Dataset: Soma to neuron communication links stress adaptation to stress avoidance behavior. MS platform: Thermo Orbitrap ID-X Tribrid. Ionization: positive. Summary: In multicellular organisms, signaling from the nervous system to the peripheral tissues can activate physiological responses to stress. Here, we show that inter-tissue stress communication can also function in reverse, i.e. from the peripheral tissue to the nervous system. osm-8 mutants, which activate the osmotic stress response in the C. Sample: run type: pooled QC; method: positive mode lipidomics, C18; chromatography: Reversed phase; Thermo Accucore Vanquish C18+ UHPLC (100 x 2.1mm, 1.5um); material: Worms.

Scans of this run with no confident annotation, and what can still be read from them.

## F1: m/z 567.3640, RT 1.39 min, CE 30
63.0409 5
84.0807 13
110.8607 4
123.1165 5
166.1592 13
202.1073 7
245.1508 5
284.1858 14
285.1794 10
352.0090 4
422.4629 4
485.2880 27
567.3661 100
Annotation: The ion at 284.1858 would be the monomer if this is a proton-bound dimer. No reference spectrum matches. No confident formula. By mass alone: 166.1592 C11H20N+, 123.1165 C9H15+, 84.0807 C5H10N+.

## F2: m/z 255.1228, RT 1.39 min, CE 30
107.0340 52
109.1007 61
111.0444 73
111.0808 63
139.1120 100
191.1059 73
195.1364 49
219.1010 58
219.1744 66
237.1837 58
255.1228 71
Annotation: Tentative composition C13H19O5+. This scan alone may not settle the call. The spectrum may be mixed.
Peak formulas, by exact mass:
- 107.0340 C3H7O4+ (loss of C10H12O)
- 109.1007 C8H13+ (loss of C5H6O5)
- 111.0444 C6H7O2+ (loss of C7H12O3)
- 111.0808 C7H11O+ (loss of C6H8O4)
- 139.1120 C9H15O+ (loss of C4H4O4)
- 191.1059 C12H15O2+ (loss of CH2O2 + H2O)
- 219.1010 C13H15O3+ (loss of 2 H2O)
- 255.1228 precursor

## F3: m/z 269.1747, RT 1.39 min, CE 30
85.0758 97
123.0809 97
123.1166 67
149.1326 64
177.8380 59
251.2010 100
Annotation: Ion formula C15H25O4+; adduct and structure open. This scan alone may not settle the call. The spectrum may be mixed.

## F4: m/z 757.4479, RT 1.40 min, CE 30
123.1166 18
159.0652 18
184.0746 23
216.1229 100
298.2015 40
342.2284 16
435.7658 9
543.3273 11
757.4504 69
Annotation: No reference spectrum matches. No confident formula. By mass alone: 159.0652 C7H11O4+, 123.1166 C9H15+.

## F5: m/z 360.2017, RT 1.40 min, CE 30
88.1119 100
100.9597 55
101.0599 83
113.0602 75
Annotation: Tentative composition C17H30NO7+. This scan alone may not settle the call. The spectrum may be mixed.
Peak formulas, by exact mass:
- 88.1119 C5H14N+
- 101.0599 C5H9O2+
- 113.0602 C6H9O2+

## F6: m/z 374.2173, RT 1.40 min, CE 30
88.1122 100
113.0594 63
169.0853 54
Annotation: Tentative composition C18H32NO7+. This scan alone may not settle the call. The spectrum may be mixed.
Peak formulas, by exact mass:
- 88.1122 C5H14N+
- 113.0594 C6H9O2+
- 169.0853 C9H13O3+

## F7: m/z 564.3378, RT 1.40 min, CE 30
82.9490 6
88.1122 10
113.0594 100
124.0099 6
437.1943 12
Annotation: Tentative composition C27H50NO11+. This scan alone may not settle the call.
Peak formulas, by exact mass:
- 88.1122 C5H14N+
- 113.0594 C6H9O2+

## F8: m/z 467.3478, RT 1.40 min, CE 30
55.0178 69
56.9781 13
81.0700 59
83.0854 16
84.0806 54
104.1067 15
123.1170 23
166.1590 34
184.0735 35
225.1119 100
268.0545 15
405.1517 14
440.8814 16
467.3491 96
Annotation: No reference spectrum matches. Ranked ion formulas (unconfirmed): C26H47N2O5+ (71% of fragment height). Under C26H47N2O5+: peaks explained: 225.1119 C12H17O4+, 166.1590 C11H20N+, 123.1170 C9H15+, 104.1067 C5H14NO+, 84.0806 C5H10N+, 83.0854 C6H11+, 81.0700 C6H9+, 55.0178 C3H3O+. The spectrum may be mixed.

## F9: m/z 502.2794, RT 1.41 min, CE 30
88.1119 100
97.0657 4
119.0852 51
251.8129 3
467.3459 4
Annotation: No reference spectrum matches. Ranked ion formulas (unconfirmed): C28H40NO7+ (75% of fragment height). By mass alone: 119.0852 C9H11+, 88.1119 C5H14N+. The spectrum may be mixed.

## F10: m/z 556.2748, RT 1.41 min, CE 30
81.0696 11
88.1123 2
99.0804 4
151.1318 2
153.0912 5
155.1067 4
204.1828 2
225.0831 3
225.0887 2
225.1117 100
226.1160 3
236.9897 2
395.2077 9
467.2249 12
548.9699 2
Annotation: C27H42NO11+; most likely C27H38O11 as [M+NH4]+. No structure assigned. Class: Carboxylic acids and derivatives.
Chance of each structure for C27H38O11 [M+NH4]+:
- C=CC(=O)OCC(CC)(COCCC(=O)OCC(CC)(COC(=O)C=C)COC(=O)C=C)COC(=O)C=C (46%)
- C=CC(=O)OCCC(=O)OCC(CC)(COCC(CC)(COC(=O)C=C)COC(=O)C=C)COC(=O)C=C (in silico) (4%)
- none of these (50%)
Peak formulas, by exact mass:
- 81.0696 C6H9+
- 99.0804 C6H11O+
- 153.0912 C9H13O2+
- 155.1067 C9H15O2+
- 225.1117 C12H17O4+

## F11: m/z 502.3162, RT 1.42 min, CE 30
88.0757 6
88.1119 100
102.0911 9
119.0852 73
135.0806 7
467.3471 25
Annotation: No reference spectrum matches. Ranked ion formulas (unconfirmed): C29H44NO6+ (84% of fragment height). Under C29H44NO6+: main product ions: 135.0806 C9H11O+, 119.0852 C9H11+. The spectrum may be mixed.

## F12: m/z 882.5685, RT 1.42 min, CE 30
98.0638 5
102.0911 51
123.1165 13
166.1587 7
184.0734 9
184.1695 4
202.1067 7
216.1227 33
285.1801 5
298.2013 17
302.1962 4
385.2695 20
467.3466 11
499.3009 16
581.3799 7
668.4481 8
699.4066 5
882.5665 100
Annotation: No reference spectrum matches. No confident formula. By mass alone: 166.1587 C11H20N+, 123.1165 C9H15+, 102.0911 C5H12NO+.

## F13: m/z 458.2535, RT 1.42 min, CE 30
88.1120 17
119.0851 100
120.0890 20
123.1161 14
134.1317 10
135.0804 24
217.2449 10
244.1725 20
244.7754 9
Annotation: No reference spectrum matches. Ranked ion formulas (unconfirmed): C26H36NO6+ (46% of fragment height). By mass alone: 135.0804 C9H11O+, 119.0851 C9H11+, 88.1120 C5H14N+. The spectrum may be mixed.

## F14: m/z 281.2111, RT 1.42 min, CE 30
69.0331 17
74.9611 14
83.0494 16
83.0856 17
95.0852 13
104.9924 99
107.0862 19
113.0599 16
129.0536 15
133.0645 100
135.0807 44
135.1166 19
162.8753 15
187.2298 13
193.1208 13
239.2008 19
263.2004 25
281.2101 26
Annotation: C17H29O3+; most likely C17H28O3 as [M+H]+. No structure assigned. The spectrum may be mixed.
Peak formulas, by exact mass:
- 69.0331 C4H5O+
- 83.0494 C5H7O+ (loss of C12H22O2)
- 83.0856 C6H11+ (loss of C11H18O3)
- 95.0852 C7H11+ (loss of C10H18O3)
- 107.0862 C8H11+ (loss of C9H18O3)
- 113.0599 C6H9O2+ (loss of C11H20O)
- 129.0536 C6H9O3+ (loss of C11H20)
- 133.0645 C9H9O+ (loss of C8H20O2)
- 135.0807 C9H11O+ (loss of C8H18O2)
- 135.1166 C10H15+ (loss of C7H14O3)
- 239.2008 C15H27O2+ (loss of C2H2O)
- 263.2004 C17H27O2+ (loss of H2O)
- 281.2101 precursor

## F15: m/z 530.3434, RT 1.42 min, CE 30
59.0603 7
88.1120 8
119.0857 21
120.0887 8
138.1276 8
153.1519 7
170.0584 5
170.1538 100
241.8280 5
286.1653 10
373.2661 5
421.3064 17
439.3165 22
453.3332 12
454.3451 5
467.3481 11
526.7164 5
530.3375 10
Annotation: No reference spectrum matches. No confident formula. By mass alone: 170.1538 C10H20NO+, 138.1276 C9H16N+, 119.0857 C9H11+, 88.1120 C5H14N+, 59.0603 C2H7N2+.

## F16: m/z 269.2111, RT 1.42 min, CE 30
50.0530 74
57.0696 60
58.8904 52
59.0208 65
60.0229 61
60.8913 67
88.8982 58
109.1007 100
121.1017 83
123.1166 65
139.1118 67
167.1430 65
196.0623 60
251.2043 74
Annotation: Tentative composition C16H29O3+. The spectrum may be mixed.

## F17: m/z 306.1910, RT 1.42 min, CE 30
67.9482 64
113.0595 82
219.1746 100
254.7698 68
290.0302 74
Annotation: Tentative composition C14H28NO6+. This scan alone may not settle the call. Much of the strong signal is not assigned to this ion.

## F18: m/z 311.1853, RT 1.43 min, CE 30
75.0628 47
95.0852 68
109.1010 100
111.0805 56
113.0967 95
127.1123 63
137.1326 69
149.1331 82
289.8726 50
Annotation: Tentative composition C17H27O5+. This scan alone may not settle the call. The spectrum may be mixed.
Peak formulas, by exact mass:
- 95.0852 C7H11+
- 109.1010 C8H13+
- 111.0805 C7H11O+
- 113.0967 C7H13O+ (loss of C10H14O4)
- 127.1123 C8H15O+ (loss of C9H12O4)
- 137.1326 C10H17+ (loss of C7H10O5)
- 149.1331 C11H17+ (loss of C6H10O5)

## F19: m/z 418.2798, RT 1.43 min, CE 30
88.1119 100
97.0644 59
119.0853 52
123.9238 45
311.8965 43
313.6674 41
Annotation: Tentative composition C21H40NO7+. This scan alone may not settle the call. The spectrum may be mixed.
Peak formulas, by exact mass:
- 88.1119 C5H14N+
- 97.0644 C6H9O+
- 119.0853 C9H11+

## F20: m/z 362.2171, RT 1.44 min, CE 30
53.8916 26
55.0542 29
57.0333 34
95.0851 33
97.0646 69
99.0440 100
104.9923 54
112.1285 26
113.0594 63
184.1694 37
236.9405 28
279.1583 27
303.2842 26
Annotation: Ion formula C17H32NO7+; adduct and structure open. This scan alone may not settle the call.
Peak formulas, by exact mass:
- 55.0542 C4H7+
- 57.0333 C3H5O+
- 95.0851 C7H11+
- 97.0646 C6H9O+
- 99.0440 C5H7O2+
- 113.0594 C6H9O2+
- 184.1694 C11H22NO+ (loss of C6H10O6)
- 279.1583 C16H23O4+ (loss of CH9NO3)

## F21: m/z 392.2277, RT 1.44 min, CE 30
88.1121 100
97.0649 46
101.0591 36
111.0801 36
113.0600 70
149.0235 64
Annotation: Tentative composition C18H34NO8+. The spectrum may be mixed.
Peak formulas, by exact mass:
- 88.1121 C5H14N+
- 97.0649 C6H9O+
- 101.0591 C5H9O2+
- 111.0801 C7H11O+
- 113.0600 C6H9O2+
- 149.0235 C8H5O3+

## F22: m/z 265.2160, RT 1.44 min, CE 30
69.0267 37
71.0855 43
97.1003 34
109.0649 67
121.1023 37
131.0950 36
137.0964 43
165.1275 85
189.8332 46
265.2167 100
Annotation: Tentative composition C17H29O2+.
Chance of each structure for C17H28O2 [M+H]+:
- Scopranone B, CC=C(CC)C1=C(CC(CC)CC)C(=O)C(CC)O1 (16%)
- none of these (84%)
Peak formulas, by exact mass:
- 71.0855 C5H11+ (loss of C12H18O2)
- 97.1003 C7H13+ (loss of C10H16O2)
- 109.0649 C7H9O+ (loss of C10H20O)
- 137.0964 C9H13O+ (loss of C8H16O)
- 165.1275 C11H17O+ (loss of C6H12O)
- 265.2167 precursor

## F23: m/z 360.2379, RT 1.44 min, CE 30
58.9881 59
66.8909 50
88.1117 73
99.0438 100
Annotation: Tentative composition C18H34NO6+. The spectrum may be mixed.
Peak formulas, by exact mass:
- 88.1117 C5H14N+
- 99.0438 C5H7O2+

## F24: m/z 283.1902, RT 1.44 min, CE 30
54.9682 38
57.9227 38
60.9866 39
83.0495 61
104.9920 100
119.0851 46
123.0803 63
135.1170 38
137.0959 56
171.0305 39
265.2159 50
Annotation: Tentative composition C16H27O4+. This scan alone may not settle the call. Much of the strong signal is not assigned to this ion. The spectrum may be mixed.

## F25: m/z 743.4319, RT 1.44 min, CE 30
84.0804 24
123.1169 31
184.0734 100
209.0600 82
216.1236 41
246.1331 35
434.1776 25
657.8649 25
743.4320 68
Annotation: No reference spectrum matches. No confident formula. By mass alone: 123.1169 C9H15+, 84.0804 C5H10N+.
